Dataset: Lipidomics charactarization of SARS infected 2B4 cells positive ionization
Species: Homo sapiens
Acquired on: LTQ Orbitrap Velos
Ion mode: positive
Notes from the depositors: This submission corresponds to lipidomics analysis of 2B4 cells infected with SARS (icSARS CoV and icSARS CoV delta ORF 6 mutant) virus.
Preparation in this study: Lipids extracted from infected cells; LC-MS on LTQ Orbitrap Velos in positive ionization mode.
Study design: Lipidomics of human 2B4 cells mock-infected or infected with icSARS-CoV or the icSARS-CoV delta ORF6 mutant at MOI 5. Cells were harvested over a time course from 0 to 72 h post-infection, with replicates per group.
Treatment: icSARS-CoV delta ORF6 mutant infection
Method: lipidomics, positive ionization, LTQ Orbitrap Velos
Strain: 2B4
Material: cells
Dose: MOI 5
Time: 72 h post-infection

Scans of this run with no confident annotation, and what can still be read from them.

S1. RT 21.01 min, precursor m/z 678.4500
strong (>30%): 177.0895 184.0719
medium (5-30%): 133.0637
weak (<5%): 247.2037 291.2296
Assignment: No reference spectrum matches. Formula candidates: C38H64NO9+ (96% of fragment height).

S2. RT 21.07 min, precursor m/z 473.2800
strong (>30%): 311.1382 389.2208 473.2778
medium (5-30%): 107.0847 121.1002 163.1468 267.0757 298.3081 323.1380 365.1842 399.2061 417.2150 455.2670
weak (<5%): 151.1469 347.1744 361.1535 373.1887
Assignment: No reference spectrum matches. No formula scored well. By mass alone: 163.1468 C12H19+, 121.1002 C9H13+, 107.0847 C8H11+.

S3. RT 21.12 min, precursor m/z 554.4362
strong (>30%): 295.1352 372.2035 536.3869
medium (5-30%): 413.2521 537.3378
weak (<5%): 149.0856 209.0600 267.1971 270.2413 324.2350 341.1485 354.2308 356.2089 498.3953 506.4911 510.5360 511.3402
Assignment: Composition C32H60NO6+; not identified further. This scan alone may not settle the call.

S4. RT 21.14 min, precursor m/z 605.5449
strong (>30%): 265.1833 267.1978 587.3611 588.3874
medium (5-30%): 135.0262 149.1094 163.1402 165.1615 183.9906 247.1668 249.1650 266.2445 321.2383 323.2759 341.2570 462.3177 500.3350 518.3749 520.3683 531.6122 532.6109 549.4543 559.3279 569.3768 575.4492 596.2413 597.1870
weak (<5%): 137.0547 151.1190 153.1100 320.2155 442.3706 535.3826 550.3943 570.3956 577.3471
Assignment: Composition C39H73O4+; not identified further. This scan alone may not settle the call.

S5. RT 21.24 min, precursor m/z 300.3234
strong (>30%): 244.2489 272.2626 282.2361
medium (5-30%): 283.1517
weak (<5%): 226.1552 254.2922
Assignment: Composition C19H42NO+; not identified further. This scan alone may not settle the call. Some main peaks are unassigned, so the spectrum may be mixed.

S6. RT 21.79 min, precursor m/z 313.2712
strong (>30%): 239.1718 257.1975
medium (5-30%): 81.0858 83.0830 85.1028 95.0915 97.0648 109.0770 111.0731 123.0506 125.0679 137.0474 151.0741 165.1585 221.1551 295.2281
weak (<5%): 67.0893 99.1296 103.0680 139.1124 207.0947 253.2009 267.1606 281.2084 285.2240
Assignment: Best ion formula, uncertain: C19H37O3+. This scan alone may not settle the call. Some main peaks are unassigned, so the spectrum may be mixed.

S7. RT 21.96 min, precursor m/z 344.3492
strong (>30%): 288.2872 [C17H38NO2+ (loss of C4H8)] 344.3492 [C21H46NO2+ (precursor)]
medium (5-30%): 270.2769 [C17H36NO+ (loss of C4H10O)]
Assignment: Best ion formula, uncertain: C21H46NO2+.

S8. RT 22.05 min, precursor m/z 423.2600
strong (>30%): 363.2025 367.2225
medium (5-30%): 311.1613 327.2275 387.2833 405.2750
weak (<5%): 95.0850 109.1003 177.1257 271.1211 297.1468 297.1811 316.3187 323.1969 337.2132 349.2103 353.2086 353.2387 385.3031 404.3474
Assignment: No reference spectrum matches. Formula candidates: C26H35N2O3+ (59% of fragment height). Neutral losses: HCl to 387.2833.

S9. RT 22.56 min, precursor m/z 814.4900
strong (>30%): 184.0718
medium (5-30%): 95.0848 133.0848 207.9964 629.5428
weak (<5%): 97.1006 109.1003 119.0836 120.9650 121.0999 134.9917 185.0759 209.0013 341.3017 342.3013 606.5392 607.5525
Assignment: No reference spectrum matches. No formula scored well. By mass alone: 133.0848 C6H13O3+, 95.0848 C7H11+.

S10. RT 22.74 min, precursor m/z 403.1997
strong (>30%): 291.0759 [C15H16O4P+ (loss of C8H16)] 347.1382 [C19H24O4P+ (loss of C4H8)] 403.2000 [C23H32O4P+ (precursor)]
medium (5-30%): 270.2771
weak (<5%): 159.1004 271.2803 288.2877
Assignment: Tentatively Cc1cc2c(c(C(C)(C)C)c1)OP(=O)(O)Oc1c(cc(C)cc1C(C)(C)C)C2 (C23H31O4P, [M+H]+).
Candidates for C23H31O4P [M+H]+, with the chance of each: Cc1cc2c(c(C(C)(C)C)c1)OP(=O)(O)Oc1c(cc(C)cc1C(C)(C)C)C2: 0.56 | none of these: 0.44

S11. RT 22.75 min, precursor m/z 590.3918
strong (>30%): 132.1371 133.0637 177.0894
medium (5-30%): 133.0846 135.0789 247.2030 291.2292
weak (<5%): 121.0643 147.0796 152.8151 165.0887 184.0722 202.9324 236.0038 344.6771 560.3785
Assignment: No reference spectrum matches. No formula scored well. By mass alone: 133.0846 C6H13O3+, 132.1371 C7H18NO+.

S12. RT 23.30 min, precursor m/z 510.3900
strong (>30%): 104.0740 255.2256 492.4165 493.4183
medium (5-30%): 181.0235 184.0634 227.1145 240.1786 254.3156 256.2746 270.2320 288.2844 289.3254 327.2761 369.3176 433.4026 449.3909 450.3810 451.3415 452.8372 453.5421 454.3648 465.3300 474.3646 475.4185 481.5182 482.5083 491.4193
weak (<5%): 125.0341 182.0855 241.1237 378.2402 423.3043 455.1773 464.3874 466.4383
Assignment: Best ion formula, uncertain: C26H57NO6P+. This scan alone may not settle the call.

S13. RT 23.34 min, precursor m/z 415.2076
strong (>30%): 119.0847 [C9H11+]
medium (5-30%): 315.2267 345.2370
weak (<5%): 333.2375
Assignment: Best ion formula, uncertain: C24H31O6+.

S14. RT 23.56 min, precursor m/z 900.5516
strong (>30%): 184.0718 [C5H15NO4P+]
medium (5-30%): 121.9051 131.8302 165.2073 206.8111 241.0479 [C14H9O4+] 242.2382 303.0559 [C11H13NO9+•] 336.8373 369.2867 389.3091 574.9712 587.6286 610.9919 756.7758
Assignment: Best ion formula, uncertain: C47H83NO13P+. Another ion of the same compound would help confirm this.

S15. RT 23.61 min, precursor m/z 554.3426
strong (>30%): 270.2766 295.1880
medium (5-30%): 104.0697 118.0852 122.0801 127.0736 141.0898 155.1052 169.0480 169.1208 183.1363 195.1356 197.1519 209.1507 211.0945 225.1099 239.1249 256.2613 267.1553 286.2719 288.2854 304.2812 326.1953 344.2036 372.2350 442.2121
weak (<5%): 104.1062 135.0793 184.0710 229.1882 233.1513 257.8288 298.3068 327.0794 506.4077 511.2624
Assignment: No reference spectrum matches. Formula candidates: C33H48NO6+ (90% of fragment height). If C33H48NO6+: assigned ions: 372.2350 C19H34NO6+, 344.2036 C17H30NO6+, 304.2812 C17H38NO3+, 295.1880 C17H27O4+, 286.2719 C17H36NO2+, 270.2766 C17H36NO+, 256.2613 C16H34NO+, 225.1099 C12H17O4+, 211.0945 C11H15O4+, 197.1519 C12H21O2+, 195.1356 C12H19O2+, 183.1363 C11H19O2+, 169.1208 C10H17O2+, 169.0480 C8H9O4+, 155.1052 C9H15O2+, 141.0898 C8H13O2+, 127.0736 C7H11O2+, 122.0801 C4H12NO3+, 118.0852 C5H12NO2+, 104.1062 C5H14NO+, 104.0697 C4H10NO2+.

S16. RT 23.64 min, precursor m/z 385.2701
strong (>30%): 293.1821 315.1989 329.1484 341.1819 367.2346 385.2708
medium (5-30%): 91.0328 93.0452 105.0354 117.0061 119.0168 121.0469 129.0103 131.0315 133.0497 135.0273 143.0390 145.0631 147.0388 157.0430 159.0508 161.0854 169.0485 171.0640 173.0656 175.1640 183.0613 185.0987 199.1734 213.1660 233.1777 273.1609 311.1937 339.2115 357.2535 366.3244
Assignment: Best ion formula, uncertain: C25H37O3+. This scan alone may not settle the call. Some main peaks are unassigned, so the spectrum may be mixed.
